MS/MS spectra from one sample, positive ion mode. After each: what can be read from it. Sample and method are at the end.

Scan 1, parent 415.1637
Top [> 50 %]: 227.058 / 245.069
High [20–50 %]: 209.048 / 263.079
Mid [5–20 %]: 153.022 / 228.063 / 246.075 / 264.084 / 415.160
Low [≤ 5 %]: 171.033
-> Likely calcium adduct ion: CaC18H31O8+. A better scan would help confirm this. Confidence 0.61. Elutes at 215 s.

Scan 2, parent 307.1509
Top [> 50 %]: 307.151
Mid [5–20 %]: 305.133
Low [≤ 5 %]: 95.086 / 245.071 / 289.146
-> The ion is C15H24NaO5+. A better scan would help confirm this. Elutes at 216 s.

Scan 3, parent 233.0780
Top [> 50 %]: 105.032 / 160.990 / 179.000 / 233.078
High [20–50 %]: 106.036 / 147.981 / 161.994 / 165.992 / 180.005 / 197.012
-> Tentatively 2-(2-Hydroxyethoxy)ethyl benzoate, O=C(OCCOCCO)c1ccccc1 (C11H14O4, [M+Na]+). Much of the strong signal is not assigned to this ion. Elutes at 225 s.

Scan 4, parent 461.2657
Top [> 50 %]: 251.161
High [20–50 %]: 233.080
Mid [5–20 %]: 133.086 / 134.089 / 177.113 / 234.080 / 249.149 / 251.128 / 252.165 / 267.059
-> Ranked ion formulas (unconfirmed): C25H37N2O6+ 0.19. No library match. Elutes at 230 s.

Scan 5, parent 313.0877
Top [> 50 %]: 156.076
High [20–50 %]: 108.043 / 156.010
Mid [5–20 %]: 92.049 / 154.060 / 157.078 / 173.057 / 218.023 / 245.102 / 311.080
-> Tentatively Sulfadimethoxine, COc1cc(NS(=O)(=O)c2ccc(N)cc2)nc(OC)n1 (C12H14N4O4S, [M+H]+). What was isolated is the M+2 isotope of that ion. Confidence 0.59. Elutes at 234 s.

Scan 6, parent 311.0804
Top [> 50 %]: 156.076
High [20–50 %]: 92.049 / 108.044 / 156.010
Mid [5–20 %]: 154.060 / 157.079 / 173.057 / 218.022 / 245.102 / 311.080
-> Likely Sulfadimethoxine, COc1cc(NS(=O)(=O)c2ccc(N)cc2)nc(OC)n1 (C12H14N4O4S, [M+H]+). Likely class: Benzene and substituted derivatives. Confidence 0.79. Elutes at 235 s.
Possible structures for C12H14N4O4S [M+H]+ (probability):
Sulfadimethoxine, COc1cc(NS(=O)(=O)c2ccc(N)cc2)nc(OC)n1: 79%
sulphamoprine, COc1cc(OC)nc(NS(=O)(=O)c2ccc(N)cc2)n1: 9%
Sulfadoxine, COc1ncnc(NS(=O)(=O)c2ccc(N)cc2)c1OC: 5%
something else: 7%
Peak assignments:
m/z 92.049 C6H6N+
m/z 108.044 C6H6NO+
m/z 154.060 C6H8N3O2+ (loss of C6H7NO2S)
m/z 156.010 C6H6NO2S+ (loss of C6H9N3O2)
m/z 156.076 C6H10N3O2+ (loss of C6H5NO2S)
m/z 173.057 C6H9N2O4+ (loss of C6H6N2S)
m/z 245.102 C12H13N4O2+ (loss of H2O2S)
m/z 311.080 C12H15N4O4S+ (precursor)

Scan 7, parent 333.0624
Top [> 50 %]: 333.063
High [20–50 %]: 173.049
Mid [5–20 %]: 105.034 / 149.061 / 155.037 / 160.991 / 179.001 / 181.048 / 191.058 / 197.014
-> Likely Sulfadimethoxine, COc1cc(NS(=O)(=O)c2ccc(N)cc2)nc(OC)n1 (C12H14N4O4S, [M+Na]+). Likely class: Benzene and substituted derivatives. This ion alone may not settle the call. Confidence 0.74. Elutes at 235 s.
Peak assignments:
m/z 105.034 C7H5O+
m/z 149.061 C9H9O2+ (loss of C3H5N4NaO2S)
m/z 333.063 C12H14N4NaO4S+ (precursor)

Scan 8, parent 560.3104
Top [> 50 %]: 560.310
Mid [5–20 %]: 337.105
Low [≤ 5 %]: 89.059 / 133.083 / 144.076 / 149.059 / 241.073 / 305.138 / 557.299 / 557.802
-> Best ion formula, uncertain: C27H46NO11+. A better scan would help confirm this. Confidence 0.71. Elutes at 240 s.
Peak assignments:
m/z 89.059 C4H9O2+
m/z 149.059 C9H9O2+
m/z 241.073 C11H13O6+
m/z 305.138 C17H21O5+
m/z 560.310 C27H46NO11+ (precursor)

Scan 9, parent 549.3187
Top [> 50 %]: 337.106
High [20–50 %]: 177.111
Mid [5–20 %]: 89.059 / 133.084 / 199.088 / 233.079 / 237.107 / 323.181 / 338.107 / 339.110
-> Best ion formula, uncertain: C23H49O14+. A better scan would help confirm this. Much of the strong signal is not assigned to this ion. Elutes at 240 s.

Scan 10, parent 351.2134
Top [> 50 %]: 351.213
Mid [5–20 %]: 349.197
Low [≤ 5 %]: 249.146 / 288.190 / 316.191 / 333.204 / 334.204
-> Best ion formula, uncertain: C18H32NaO5+. Elutes at 258 s.

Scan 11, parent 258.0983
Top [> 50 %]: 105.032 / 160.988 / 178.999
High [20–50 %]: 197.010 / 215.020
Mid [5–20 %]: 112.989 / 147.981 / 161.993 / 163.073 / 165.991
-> Reads as metal adduct ion. Confidence 0.55. Elutes at 273 s.

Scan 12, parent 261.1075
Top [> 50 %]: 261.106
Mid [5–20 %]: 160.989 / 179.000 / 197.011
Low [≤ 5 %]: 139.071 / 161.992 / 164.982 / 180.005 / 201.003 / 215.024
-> Likely calcium adduct ion: CaC10H23NO2S+. Confidence 0.59. Elutes at 279 s.

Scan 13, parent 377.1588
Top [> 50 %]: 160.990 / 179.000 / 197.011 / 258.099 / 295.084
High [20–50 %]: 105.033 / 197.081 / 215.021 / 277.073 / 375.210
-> Reads as metal adduct ion. Confidence 0.54. Elutes at 280 s.

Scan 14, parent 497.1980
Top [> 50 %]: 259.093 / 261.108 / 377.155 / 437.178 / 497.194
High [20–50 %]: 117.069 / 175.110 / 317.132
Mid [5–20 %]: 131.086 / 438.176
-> Reads as metal adduct ion. Confidence 0.51. Elutes at 288 s.

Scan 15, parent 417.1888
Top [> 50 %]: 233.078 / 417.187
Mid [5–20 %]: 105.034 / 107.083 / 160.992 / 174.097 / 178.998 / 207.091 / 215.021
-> Best ion formula, uncertain: C21H30NaO7+. Confidence 0.52. Elutes at 299 s.
Peak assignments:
m/z 105.034 C7H5O+
m/z 215.021 C8H7O7+
m/z 233.078 C11H14NaO4+ (loss of C10H16O3)
m/z 417.187 C21H30NaO7+ (precursor)

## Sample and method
Sample origin: Homo sapiens
Acquired on: maXis
Study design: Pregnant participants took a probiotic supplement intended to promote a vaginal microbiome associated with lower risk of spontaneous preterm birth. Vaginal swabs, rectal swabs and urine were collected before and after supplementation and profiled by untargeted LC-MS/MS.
Treatment: after probiotic supplement
Material: rectal swab
Method: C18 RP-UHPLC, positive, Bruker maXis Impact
Clinical group: pregnant
Title: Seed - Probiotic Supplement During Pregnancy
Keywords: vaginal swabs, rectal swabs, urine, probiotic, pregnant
